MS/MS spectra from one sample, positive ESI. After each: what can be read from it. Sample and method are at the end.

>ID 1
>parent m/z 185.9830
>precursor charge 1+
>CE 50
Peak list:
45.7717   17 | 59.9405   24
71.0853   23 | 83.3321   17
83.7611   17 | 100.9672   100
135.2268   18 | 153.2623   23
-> Likely inorganic or metal-containing ion. A better scan would help confirm this. Confidence 0.78. Retention 5.4 min.

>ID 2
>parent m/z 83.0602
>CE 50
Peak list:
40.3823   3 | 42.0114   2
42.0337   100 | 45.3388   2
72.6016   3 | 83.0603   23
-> The ion is C4H7N2+. A better scan would help confirm this. Confidence 0.98. Retention 5.4 min.
Peaks:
- 42.0337 C2H4N+ (loss of C2H3N)
- 83.0603 precursor

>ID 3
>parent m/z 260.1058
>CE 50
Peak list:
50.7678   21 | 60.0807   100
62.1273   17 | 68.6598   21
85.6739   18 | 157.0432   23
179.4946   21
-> Best ion formula, uncertain: C10H18N3O3S+. A better scan would help confirm this. Confidence 0.80. Retention 5.5 min.
Peaks:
- 60.0807 C3H10N+
- 157.0432 C6H9N2OS+

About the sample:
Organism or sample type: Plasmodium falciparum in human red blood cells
Mass spectrometer: Thermo Orbitrap Exploris 240
Health: infected
Dose: 41 µM
Time: 12 h
Strain: PfD7-GFP
Material: red blood cells
Sample: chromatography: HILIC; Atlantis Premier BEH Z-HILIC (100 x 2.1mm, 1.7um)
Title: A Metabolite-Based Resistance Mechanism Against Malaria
